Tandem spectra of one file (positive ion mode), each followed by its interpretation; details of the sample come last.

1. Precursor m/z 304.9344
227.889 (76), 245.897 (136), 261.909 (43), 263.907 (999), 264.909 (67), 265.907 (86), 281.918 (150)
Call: Reads as inorganic or metal-containing ion. (p = 0.80). Observed at 594 s.

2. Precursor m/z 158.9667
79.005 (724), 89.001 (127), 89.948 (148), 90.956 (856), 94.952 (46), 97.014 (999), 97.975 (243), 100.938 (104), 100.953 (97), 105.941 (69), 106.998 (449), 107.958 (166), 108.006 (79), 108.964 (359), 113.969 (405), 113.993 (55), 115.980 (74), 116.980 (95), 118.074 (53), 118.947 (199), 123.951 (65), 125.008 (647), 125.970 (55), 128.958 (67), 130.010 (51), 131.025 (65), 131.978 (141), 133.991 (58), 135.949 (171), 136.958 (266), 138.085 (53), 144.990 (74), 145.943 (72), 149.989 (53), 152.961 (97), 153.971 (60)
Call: Reads as inorganic or metal-containing ion. (p = 0.80). Observed at 596 s.

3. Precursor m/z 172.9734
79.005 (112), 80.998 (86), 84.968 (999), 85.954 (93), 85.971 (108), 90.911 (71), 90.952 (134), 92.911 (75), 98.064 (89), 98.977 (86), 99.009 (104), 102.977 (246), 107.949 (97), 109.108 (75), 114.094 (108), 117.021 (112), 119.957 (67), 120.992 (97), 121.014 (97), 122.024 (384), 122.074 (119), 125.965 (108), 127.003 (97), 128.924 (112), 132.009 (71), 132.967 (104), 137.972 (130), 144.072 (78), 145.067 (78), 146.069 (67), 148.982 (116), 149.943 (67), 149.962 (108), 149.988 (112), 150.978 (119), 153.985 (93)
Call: Reads as inorganic or metal-containing ion. This scan alone may not settle the call. (p = 0.75). Observed at 602 s.

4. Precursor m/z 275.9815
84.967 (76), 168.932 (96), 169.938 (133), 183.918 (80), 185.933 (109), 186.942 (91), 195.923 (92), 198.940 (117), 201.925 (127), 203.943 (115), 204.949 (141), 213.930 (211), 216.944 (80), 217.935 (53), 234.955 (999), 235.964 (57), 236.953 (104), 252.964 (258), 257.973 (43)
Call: Reads as inorganic or metal-containing ion. (p = 0.80). Observed at 595 s.

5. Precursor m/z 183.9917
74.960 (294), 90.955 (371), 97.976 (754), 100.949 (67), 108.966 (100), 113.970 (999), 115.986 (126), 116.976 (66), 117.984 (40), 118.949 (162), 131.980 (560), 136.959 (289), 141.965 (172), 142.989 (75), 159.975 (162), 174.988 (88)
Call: Reads as inorganic or metal-containing ion. (p = 0.80). Observed at 593 s.

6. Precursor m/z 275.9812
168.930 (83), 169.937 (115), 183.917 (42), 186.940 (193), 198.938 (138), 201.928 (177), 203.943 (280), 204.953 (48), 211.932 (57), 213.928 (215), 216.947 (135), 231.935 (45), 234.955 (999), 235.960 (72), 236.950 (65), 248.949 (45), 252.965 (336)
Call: Reads as inorganic or metal-containing ion. This scan alone may not settle the call. (p = 0.78). Observed at 592 s.

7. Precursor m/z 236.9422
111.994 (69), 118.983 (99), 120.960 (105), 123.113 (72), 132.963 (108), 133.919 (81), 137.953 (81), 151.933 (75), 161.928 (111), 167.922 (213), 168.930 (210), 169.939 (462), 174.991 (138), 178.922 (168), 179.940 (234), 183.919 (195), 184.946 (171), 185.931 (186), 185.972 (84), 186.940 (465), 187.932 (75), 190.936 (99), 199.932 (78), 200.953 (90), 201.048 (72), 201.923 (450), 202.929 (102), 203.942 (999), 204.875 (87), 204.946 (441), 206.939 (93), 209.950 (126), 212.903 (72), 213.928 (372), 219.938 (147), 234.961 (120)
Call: Reads as inorganic or metal-containing ion. (p = 0.80). Observed at 602 s.

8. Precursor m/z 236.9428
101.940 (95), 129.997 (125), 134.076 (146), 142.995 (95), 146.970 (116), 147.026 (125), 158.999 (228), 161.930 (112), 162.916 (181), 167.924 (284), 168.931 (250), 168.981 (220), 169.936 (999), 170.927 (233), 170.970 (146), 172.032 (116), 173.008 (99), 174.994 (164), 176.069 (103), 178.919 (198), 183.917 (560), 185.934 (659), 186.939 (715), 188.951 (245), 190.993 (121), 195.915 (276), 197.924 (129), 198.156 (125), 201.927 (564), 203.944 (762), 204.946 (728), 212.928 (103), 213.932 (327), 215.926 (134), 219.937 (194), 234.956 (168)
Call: Reads as inorganic or metal-containing ion. (p = 0.80). Observed at 604 s.

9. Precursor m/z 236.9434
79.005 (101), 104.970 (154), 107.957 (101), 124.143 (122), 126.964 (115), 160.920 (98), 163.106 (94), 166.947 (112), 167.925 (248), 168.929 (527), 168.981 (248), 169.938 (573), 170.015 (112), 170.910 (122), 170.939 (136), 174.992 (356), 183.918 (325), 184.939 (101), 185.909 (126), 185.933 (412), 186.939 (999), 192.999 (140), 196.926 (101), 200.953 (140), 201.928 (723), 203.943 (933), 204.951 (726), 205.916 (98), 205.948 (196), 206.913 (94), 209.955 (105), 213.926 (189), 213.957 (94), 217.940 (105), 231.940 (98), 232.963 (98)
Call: Reads as inorganic or metal-containing ion. (p = 0.80). Observed at 603 s.

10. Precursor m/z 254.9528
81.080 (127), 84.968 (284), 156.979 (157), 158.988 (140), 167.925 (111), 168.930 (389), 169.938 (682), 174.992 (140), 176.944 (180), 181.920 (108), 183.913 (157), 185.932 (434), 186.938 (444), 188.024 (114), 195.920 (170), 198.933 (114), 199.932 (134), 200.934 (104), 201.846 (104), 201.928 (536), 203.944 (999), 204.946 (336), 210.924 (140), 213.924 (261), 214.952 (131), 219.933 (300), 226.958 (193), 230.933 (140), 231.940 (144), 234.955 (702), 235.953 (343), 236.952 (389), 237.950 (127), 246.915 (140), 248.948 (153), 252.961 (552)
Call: Reads as inorganic or metal-containing ion. This scan alone may not settle the call. (p = 0.78). Observed at 596 s.

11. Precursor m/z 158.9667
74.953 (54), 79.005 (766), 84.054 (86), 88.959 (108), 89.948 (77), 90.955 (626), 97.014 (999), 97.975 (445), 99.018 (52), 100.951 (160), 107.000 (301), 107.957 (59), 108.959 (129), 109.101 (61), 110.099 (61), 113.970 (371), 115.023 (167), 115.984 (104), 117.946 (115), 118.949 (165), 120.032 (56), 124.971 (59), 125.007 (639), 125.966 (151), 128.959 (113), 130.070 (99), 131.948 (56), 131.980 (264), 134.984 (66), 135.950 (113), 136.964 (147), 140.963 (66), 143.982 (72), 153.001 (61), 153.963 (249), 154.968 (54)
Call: Reads as inorganic or metal-containing ion. (p = 0.80). Observed at 594 s.

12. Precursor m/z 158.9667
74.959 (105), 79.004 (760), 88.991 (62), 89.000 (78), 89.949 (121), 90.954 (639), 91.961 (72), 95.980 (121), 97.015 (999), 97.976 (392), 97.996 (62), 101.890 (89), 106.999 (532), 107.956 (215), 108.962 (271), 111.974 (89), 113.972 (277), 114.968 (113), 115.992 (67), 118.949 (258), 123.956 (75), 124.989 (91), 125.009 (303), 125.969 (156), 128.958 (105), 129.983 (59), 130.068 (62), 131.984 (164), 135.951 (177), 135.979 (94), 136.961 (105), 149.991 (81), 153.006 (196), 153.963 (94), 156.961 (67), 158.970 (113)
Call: Reads as inorganic or metal-containing ion. (p = 0.80). Observed at 593 s.

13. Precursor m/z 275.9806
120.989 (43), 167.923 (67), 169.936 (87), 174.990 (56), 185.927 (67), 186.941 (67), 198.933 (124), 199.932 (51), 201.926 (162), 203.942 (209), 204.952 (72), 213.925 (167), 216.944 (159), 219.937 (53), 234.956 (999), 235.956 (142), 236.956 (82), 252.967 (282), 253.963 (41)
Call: Reads as inorganic or metal-containing ion. (p = 0.80). Observed at 603 s.

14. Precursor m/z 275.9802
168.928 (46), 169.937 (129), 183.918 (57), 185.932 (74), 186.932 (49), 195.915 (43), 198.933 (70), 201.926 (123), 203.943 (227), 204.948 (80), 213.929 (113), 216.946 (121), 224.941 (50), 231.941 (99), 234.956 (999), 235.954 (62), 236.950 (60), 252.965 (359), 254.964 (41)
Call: Reads as inorganic or metal-containing ion. This scan alone may not settle the call. (p = 0.78). Observed at 594 s.

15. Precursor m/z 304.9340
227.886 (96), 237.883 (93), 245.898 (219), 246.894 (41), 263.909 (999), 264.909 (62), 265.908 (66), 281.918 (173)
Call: Reads as inorganic or metal-containing ion. (p = 0.80). Observed at 593 s.

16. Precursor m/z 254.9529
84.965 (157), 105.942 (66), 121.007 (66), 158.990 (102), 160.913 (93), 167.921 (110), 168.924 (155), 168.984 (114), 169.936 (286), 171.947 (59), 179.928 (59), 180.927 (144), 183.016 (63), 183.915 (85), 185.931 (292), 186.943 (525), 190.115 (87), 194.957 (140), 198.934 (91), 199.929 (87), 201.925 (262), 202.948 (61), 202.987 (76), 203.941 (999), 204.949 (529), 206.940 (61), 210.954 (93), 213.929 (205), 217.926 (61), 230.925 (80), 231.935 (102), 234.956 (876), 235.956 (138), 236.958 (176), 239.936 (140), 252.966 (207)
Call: Reads as inorganic or metal-containing ion. This scan alone may not settle the call. (p = 0.78). Observed at 593 s.

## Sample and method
Mass spectrometer: impact
Preparation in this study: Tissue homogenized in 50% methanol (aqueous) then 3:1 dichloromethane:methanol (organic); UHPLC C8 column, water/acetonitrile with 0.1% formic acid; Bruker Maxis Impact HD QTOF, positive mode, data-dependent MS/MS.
Run type: pooled QC
Method: organic extract, LC-MS positive
Title: Leishmania major ear infection Apr 2017
Keywords: cutaneous leishmaniasis, ear
Accession: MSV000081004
